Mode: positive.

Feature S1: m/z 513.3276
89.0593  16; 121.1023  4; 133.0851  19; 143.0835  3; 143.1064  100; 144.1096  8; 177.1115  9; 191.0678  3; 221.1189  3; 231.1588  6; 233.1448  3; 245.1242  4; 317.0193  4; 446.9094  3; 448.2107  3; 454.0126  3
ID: Tentative composition C24H49O11+. A better scan would help confirm this. It comes off at 256 s.
Peak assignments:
  89.0593 = C4H9O2+
  133.0851 = C6H13O3+
  143.1064 = C8H15O2+
  231.1588 = C12H23O4+

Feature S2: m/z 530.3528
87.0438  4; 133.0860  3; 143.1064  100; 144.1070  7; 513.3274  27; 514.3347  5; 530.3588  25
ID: Tentatively CCCCCC(=O)OCCOCCOCCOCCOCCOCCOCCOCCOCCO (C24H48O11, [M+NH4]+). Likely class: Fatty Acyls. It comes off at 256 s.
Peak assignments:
  143.1064 = C8H15O2+
  513.3274 = C24H49O11+ (NH3 lost)
Ranked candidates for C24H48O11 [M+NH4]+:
  CCCCCC(=O)OCCOCCOCCOCCOCCOCCOCCOCCOCCO 70%
  something else 30%

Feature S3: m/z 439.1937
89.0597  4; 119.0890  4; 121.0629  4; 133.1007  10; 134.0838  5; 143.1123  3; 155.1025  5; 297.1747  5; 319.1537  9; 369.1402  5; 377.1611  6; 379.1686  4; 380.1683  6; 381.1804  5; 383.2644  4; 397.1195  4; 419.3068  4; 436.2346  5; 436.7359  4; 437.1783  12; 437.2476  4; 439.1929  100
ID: Tentative composition C20H32NaO9+. A better scan would help confirm this. It comes off at 257 s.

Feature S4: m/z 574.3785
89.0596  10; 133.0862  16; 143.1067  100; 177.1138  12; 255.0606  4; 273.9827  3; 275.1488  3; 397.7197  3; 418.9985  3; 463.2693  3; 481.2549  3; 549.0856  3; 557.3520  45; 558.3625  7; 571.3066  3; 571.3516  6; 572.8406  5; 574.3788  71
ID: Tentatively CCCCCC(=O)OCCOCCOCCOCCOCCOCCOCCOCCOCCOCCO (C26H52O12, [M+NH4]+). It comes off at 259 s.
Peak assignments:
  89.0596 = C4H9O2+
  133.0862 = C6H13O3+
  143.1067 = C8H15O2+
  557.3520 = C26H53O12+ (NH3 lost)
  574.3788 = precursor
Ranked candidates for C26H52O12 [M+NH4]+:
  CCCCCC(=O)OCCOCCOCCOCCOCCOCCOCCOCCOCCOCCO 66%
  CCC(C)(C)C(=O)OCCOCCOCCOCCOCCOCCOCCOCCOCCOCCO 4%
  something else 30%

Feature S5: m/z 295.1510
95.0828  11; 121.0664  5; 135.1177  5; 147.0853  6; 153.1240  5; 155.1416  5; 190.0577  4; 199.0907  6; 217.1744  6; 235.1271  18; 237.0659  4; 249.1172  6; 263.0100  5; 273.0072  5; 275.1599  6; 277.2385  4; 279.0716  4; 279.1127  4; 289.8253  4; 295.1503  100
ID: Tentative composition C14H24NaO5+. A better scan would help confirm this. It comes off at 259 s.

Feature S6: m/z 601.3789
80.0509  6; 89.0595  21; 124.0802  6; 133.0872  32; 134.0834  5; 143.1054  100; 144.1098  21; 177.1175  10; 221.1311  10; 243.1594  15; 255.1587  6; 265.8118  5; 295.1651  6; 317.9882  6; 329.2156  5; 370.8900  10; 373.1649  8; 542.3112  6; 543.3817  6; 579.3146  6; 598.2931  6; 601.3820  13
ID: Tentative composition C28H57O13+. It comes off at 261 s.
Peak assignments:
  89.0595 = C4H9O2+
  143.1054 = C8H15O2+
  221.1311 = C17H17+
  243.1594 = C13H23O4+
  255.1587 = C14H23O4+
  601.3820 = precursor

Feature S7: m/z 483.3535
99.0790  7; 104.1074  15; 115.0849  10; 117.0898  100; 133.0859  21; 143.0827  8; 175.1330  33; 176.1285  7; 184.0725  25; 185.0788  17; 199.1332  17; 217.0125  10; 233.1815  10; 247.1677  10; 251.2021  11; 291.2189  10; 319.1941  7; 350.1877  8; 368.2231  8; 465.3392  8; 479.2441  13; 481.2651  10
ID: Likely PPG (8), CC(O)COC(C)COC(C)COC(C)COC(C)COC(C)COC(C)COC(C)CO (C24H50O9, [M+H]+). It comes off at 261 s.
Peak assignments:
  117.0898 = C6H13O2+
  133.0859 = C6H13O3+
  175.1330 = C9H19O3+
  184.0725 = C9H12O4+•
  199.1332 = C11H19O3+
  247.1677 = C16H23O2+
  465.3392 = C24H49O8+ (H2O lost)
Ranked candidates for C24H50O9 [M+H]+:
  PPG (8), CC(O)COC(C)COC(C)COC(C)COC(C)COC(C)COC(C)COC(C)CO 81%
  something else 19%

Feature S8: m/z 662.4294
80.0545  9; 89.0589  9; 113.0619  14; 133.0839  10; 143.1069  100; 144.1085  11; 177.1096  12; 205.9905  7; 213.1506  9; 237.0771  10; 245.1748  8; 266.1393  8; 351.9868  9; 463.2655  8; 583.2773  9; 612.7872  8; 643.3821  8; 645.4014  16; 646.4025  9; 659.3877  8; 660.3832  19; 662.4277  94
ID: The ion is C30H64NO14+. A better scan would help confirm this. It comes off at 263 s.
Peak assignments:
  89.0589 = C4H9O2+
  143.1069 = C8H15O2+
  237.0771 = C15H11NO2+•
  245.1748 = C13H25O4+
  266.1393 = C14H20NO4+
  645.4014 = C30H61O14+ (NH3 lost)
  646.4025 = C29H60NO14+ (CH4 lost)
  662.4277 = precursor

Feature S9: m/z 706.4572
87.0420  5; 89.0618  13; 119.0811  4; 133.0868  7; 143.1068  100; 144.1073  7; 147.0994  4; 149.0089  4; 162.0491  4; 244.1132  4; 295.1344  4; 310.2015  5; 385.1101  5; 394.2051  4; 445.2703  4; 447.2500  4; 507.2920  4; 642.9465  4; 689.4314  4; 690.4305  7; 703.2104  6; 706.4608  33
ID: Tentative composition C32H68NO15+. A better scan would help confirm this. It comes off at 264 s.
Peak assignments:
  143.1068 = C8H15O2+
  310.2015 = C17H28NO4+
  689.4314 = C32H65O15+ (NH3 lost)
  706.4608 = precursor

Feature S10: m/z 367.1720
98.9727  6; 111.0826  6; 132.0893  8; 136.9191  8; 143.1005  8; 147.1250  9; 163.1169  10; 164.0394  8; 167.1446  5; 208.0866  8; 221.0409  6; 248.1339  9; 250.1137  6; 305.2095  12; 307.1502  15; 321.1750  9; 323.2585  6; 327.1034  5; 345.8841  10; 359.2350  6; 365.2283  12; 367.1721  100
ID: Tentative composition C17H28NaO7+. A better scan would help confirm this. It comes off at 264 s.

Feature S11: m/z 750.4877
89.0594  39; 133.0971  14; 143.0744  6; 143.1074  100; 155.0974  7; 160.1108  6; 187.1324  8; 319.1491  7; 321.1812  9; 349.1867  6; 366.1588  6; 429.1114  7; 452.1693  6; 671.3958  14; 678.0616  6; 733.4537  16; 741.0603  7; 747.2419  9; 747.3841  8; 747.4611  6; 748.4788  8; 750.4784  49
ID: Tentative composition C34H72NO16+. A better scan would help confirm this. It comes off at 266 s.

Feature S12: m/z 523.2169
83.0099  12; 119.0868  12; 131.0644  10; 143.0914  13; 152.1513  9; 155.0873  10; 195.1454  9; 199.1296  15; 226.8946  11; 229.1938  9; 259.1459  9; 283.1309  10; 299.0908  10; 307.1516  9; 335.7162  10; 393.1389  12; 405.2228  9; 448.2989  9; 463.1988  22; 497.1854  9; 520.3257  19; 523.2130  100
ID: Tentative composition C24H36NaO11+. A better scan would help confirm this. It comes off at 266 s.

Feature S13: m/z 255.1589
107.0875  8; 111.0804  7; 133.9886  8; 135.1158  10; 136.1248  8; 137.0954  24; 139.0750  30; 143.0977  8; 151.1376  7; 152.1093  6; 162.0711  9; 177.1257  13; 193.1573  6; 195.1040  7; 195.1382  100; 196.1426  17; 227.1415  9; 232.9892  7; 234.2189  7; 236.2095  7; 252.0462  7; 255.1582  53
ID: Ion C14H23O4+, likely [M+H]+ of C14H22O4; structure open. It comes off at 267 s.
Peak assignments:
  111.0804 = C7H11O+
  135.1158 = C10H15+
  137.0954 = C9H13O+
  139.0750 = C8H11O2+
  177.1257 = C12H17O+ (C2H6O3 lost)
  193.1573 = C13H21O+ (CH2O3 lost)
  195.1382 = C12H19O2+ (C2H4O2 lost)
  255.1582 = precursor

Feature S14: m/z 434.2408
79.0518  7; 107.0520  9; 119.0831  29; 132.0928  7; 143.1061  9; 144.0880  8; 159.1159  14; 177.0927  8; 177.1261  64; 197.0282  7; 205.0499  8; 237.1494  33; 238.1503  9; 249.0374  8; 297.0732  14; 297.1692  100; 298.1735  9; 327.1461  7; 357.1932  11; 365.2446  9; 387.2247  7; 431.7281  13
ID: Tentative composition C20H36NO9+. A better scan would help confirm this. It comes off at 272 s.
Peak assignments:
  143.1061 = C8H15O2+
  159.1159 = C12H15+
  177.1261 = C12H17O+
  197.0282 = C5H9O8+
  205.0499 = C11H9O4+
  237.1494 = C17H19N+•
  297.1692 = C16H25O5+

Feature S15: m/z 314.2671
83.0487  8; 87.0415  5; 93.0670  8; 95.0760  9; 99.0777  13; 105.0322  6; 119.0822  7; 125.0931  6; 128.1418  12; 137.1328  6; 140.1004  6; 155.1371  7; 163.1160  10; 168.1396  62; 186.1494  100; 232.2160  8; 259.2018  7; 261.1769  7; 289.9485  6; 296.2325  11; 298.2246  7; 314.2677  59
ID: Tentative composition C18H36NO3+. A better scan would help confirm this. It comes off at 273 s.

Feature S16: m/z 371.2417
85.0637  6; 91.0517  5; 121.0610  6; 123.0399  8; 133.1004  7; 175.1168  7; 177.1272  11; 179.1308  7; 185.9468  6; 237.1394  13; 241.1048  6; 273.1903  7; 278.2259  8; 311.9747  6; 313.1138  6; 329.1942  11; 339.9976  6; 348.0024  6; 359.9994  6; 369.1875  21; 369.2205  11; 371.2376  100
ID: Mass differences fit C3H6 to 329.1942. Fragments with one fitting formula: 133.1004 C10H13+. It comes off at 273 s.

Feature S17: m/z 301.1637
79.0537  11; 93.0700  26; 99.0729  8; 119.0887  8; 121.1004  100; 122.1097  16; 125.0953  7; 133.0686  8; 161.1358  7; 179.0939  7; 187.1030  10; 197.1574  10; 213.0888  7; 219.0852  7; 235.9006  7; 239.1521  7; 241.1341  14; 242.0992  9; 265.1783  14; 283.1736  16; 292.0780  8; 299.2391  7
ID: Tentative composition C15H25O6+. It comes off at 275 s.
Peak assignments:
  79.0537 = C6H7+
  93.0700 = C7H9+
  121.1004 = C9H13+
  125.0953 = C8H13O+
  219.0852 = C9H15O6+ (C6H10 lost)

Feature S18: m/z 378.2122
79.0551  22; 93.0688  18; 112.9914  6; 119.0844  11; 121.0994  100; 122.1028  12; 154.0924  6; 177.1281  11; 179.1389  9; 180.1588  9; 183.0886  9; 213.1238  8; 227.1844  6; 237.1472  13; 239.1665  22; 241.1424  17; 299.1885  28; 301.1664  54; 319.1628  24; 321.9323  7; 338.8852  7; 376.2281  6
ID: The ion is C17H32NO8+. A better scan would help confirm this. It comes off at 275 s.

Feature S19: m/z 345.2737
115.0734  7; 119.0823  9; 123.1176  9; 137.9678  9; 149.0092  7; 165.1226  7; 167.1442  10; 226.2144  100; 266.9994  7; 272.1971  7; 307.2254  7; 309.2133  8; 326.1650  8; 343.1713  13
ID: Tentatively CCCCCCCCCCCC(=O)NCCN(CCO)CC(=O)O or a related isomer (C18H36N2O4, [M+H]+). It comes off at 275 s.
Peak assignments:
  165.1226 = C6H17N2O3+
  226.2144 = C14H28NO+
Ranked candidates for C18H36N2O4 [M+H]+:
  CCCCCCCCCCCC(=O)NCCN(CCO)CC(=O)O 60%
  something else 40%

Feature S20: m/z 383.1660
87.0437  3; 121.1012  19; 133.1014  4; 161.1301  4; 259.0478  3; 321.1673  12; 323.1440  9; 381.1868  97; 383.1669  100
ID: Ion C17H28NaO8+, likely [M+Na]+ of C17H28O8; structure open. It comes off at 276 s.

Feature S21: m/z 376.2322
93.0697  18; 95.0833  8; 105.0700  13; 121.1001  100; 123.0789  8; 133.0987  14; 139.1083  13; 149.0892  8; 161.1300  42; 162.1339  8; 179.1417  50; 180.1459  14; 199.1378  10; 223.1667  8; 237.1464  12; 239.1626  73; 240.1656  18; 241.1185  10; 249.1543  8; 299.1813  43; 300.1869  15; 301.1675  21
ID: Ion C18H34NO7+, likely [M+NH4]+ of C18H30O7; structure open. A better scan would help confirm this. It comes off at 277 s.
Peak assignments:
  93.0697 = C7H9+
  105.0700 = C8H9+
  121.1001 = C9H13+
  179.1417 = C12H19O+
  239.1626 = C14H23O3+

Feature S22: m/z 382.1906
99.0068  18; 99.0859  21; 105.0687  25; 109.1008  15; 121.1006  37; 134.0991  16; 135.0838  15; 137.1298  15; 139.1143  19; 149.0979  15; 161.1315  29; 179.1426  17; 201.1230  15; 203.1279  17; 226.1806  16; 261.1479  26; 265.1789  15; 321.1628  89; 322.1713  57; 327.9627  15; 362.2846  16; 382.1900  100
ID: Tentative composition C18H30NaO7+. The selected precursor is its M+1 isotope peak. It comes off at 278 s.

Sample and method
Organism or sample type: Homo sapiens
Acquired on: maXis impact HD
Study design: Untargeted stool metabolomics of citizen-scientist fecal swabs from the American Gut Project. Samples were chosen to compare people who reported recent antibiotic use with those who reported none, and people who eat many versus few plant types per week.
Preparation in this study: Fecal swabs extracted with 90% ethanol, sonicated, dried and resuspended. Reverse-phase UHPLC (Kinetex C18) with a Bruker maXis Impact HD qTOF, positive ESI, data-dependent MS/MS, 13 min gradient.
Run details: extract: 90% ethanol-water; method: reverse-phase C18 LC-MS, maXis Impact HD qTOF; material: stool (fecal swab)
Title: American Gut Phase 1 - Metabolomics
Accession: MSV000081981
